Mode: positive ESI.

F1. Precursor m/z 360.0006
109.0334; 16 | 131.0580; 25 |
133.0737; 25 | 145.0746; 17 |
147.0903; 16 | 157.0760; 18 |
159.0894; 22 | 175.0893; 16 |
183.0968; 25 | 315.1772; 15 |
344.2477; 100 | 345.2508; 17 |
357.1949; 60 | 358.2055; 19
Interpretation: Fragments with one fitting formula: 157.0760 C10H9N2+. No formula scored well. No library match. It comes off at 87 s.

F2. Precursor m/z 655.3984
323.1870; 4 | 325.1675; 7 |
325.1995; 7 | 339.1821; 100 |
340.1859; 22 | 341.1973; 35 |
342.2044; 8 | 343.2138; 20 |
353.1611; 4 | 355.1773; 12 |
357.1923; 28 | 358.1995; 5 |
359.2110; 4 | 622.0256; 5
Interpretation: Ion formula probably C40H56NaO6+. It comes off at 197 s.

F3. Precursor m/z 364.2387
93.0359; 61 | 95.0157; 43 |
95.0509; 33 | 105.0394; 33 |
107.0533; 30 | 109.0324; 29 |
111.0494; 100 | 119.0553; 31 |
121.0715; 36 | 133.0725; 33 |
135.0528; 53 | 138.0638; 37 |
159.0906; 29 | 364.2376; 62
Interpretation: No formula scored well. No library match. It comes off at 199 s.

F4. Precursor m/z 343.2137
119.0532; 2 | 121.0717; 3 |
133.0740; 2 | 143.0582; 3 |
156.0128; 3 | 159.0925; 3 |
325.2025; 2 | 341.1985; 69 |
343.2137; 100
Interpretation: Candidate ion formulas, none certain: C19H27N4O2+ (40% of fragment height). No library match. It comes off at 234 s.

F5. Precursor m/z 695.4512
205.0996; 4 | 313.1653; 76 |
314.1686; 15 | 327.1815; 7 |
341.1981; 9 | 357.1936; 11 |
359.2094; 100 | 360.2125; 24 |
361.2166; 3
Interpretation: Candidate ion formulas, none certain: C32H70N2NaO8P2+ (100% of fragment height). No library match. It comes off at 250 s.

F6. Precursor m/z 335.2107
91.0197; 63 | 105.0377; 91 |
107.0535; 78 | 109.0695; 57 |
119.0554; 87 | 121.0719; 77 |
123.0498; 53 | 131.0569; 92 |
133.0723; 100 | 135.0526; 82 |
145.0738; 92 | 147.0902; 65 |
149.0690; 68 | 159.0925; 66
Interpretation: No formula scored well. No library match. It comes off at 274 s.

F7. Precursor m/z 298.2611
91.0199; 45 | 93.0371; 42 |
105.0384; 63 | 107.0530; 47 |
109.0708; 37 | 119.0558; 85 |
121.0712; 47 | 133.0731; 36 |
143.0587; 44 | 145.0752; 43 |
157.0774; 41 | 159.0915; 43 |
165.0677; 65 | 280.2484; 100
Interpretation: No formula scored well. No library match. It comes off at 281 s.

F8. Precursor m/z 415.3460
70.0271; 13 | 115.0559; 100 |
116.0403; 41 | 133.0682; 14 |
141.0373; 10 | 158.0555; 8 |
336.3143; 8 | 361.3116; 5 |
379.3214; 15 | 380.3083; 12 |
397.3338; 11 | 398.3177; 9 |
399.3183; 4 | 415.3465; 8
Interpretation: Losses from the precursor: H2O to 397.3338, H2O + NH3 to 380.3083. No formula scored well. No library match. It comes off at 312 s.

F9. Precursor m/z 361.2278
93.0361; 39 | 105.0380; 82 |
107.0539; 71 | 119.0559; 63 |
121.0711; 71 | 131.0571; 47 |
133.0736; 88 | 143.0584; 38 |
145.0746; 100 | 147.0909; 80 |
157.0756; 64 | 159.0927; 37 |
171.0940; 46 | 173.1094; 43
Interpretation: Fragments with one fitting formula: 157.0756 C10H9N2+. No formula scored well. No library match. It comes off at 313 s.

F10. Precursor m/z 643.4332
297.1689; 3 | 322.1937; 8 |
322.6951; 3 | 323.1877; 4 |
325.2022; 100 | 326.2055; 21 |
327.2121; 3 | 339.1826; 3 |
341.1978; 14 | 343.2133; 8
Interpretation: Candidate ion formulas, none certain: C37H59N2O7+ (84% of fragment height). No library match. It comes off at 335 s.

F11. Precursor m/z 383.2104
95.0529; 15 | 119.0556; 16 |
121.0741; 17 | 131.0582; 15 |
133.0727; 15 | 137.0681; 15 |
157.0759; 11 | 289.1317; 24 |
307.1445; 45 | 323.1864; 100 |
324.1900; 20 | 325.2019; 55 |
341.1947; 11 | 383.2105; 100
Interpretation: Fragments with one fitting formula: 157.0759 C10H9N2+. No formula scored well. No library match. It comes off at 361 s.

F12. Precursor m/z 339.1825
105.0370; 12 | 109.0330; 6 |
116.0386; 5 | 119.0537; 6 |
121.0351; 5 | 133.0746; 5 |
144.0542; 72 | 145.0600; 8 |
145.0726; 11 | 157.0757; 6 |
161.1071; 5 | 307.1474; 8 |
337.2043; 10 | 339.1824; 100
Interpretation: Fragments with one fitting formula: 161.1071 C10H13N2+, 157.0757 C10H9N2+. No formula scored well. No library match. It comes off at 361 s.

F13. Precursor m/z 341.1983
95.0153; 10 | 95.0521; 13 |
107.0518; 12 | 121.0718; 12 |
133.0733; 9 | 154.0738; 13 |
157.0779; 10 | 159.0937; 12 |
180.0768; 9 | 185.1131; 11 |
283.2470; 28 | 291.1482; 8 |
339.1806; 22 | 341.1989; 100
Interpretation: No formula scored well. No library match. It comes off at 372 s.

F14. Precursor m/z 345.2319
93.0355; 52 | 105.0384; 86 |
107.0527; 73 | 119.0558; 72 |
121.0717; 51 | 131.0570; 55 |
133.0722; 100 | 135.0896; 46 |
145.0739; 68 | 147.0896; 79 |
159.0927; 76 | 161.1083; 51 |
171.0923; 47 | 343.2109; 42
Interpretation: Fragments with one fitting formula: 171.0923 C11H11N2+. No formula scored well. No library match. It comes off at 382 s.

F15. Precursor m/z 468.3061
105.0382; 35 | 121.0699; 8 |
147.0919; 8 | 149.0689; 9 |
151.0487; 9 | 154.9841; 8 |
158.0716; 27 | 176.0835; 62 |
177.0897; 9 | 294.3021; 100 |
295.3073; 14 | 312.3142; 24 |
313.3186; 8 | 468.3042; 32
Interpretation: Fragments with one fitting formula: 158.0716 C9H8N3+, 147.0919 C9H11N2+. No formula scored well. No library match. It comes off at 384 s.

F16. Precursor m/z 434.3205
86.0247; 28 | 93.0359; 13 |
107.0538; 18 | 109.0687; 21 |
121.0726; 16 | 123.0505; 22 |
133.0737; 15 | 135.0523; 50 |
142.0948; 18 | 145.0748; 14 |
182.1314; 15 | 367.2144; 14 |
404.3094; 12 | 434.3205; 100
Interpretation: Losses from the precursor: CH2O to 404.3094. No formula scored well. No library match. It comes off at 389 s.

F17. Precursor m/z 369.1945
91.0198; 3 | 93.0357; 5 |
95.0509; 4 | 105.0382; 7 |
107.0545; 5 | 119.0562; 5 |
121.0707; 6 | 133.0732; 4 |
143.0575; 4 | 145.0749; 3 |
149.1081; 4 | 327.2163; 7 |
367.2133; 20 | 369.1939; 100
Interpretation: No formula scored well. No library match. It comes off at 400 s.

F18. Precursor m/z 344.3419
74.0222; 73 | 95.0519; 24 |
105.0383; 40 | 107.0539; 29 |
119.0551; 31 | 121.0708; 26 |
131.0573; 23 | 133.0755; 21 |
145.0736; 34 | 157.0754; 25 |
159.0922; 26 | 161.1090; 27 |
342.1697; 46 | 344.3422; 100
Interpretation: Fragments with one fitting formula: 133.0755 C8H9N2+. No formula scored well. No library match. It comes off at 404 s.

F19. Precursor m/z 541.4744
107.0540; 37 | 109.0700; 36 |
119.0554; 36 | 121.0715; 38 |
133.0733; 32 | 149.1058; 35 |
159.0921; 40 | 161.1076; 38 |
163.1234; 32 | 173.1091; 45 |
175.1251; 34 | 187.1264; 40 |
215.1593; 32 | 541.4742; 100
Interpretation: Fragments with one fitting formula: 163.1234 C10H15N2+, 161.1076 C10H13N2+, 159.0921 C10H11N2+. Possible markers: 159.0921 (tryptophan immonium). No formula scored well. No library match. It comes off at 411 s.

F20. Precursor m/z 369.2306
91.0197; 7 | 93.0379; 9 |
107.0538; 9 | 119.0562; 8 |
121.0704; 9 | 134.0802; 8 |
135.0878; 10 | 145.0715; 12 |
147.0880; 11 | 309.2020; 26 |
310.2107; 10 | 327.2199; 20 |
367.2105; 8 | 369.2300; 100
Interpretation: Losses from the precursor: C2H2O to 327.2199. No formula scored well. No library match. It comes off at 420 s.

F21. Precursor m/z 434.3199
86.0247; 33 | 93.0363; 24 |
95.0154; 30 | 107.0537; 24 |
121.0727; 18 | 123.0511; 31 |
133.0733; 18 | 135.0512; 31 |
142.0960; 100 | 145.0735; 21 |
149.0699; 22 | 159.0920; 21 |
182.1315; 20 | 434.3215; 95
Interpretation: Fragments with one fitting formula: 159.0920 C10H11N2+. Possible markers: 159.0920 (tryptophan immonium). No formula scored well. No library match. It comes off at 420 s.

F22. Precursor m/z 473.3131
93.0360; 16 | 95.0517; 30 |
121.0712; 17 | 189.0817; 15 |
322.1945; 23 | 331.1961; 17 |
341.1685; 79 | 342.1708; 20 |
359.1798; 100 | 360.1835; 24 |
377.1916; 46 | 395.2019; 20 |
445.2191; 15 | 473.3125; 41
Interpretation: No formula scored well. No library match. It comes off at 424 s.

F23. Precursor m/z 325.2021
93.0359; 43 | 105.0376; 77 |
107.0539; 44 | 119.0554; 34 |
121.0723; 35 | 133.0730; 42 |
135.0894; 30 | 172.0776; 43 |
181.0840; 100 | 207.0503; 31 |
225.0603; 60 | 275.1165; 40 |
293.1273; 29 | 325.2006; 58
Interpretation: No formula scored well. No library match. It comes off at 439 s.

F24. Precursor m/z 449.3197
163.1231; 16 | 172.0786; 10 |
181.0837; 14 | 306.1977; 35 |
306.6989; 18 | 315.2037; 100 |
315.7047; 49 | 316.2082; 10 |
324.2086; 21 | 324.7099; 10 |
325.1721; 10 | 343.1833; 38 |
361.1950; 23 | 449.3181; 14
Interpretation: Fragments with one fitting formula: 163.1231 C10H15N2+. No formula scored well. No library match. It comes off at 442 s.

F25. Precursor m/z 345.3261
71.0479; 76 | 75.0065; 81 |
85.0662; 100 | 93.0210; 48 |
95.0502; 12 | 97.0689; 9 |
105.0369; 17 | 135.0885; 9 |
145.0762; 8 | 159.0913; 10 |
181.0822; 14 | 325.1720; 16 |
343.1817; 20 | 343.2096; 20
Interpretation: Fragments with one fitting formula: 145.0762 C9H9N2+. No formula scored well. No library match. It comes off at 444 s.

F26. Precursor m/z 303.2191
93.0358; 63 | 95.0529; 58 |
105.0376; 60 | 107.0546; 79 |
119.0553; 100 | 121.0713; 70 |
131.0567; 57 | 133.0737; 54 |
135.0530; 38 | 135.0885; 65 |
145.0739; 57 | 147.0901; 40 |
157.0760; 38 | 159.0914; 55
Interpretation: Fragments with one fitting formula: 159.0914 C10H11N2+, 157.0760 C10H9N2+. Possible markers: 159.0914 (tryptophan immonium). No formula scored well. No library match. It comes off at 466 s.

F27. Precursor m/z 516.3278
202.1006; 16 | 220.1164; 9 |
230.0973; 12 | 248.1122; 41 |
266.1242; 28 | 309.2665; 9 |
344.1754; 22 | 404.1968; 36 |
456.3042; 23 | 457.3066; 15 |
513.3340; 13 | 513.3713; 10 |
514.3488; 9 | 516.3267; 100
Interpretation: No formula scored well. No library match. It comes off at 471 s.

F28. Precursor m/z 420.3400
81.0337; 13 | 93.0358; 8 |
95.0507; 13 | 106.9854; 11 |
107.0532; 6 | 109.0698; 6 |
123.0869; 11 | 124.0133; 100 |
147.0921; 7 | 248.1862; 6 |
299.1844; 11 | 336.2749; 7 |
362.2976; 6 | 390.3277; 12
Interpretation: Losses from the precursor: CH2O to 390.3277. Fragments with one fitting formula: 147.0921 C9H11N2+, 81.0337 C5H5O+. No formula scored well. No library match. It comes off at 475 s.

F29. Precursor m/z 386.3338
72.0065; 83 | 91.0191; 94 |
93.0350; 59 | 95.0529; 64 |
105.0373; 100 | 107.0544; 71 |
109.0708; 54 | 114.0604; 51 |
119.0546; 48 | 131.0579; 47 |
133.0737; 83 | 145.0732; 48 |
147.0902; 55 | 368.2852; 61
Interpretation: No formula scored well. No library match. It comes off at 502 s.

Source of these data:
Organism or sample type: Sarcophyton glaucum
MS platform: maXis
Study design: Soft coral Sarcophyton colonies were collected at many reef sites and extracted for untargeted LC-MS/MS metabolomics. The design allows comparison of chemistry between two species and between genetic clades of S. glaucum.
Extract: dichloromethane-methanol (1:1)
Latitude and longitude as deposited: 7.18 N, 134.36 E
Method: C18 reverse phase, ESI positive, maXis
Genotype: clade F
Material: soft coral tissue, dried
Project: Sarcophyton coral samples from Palau
Tags: coral
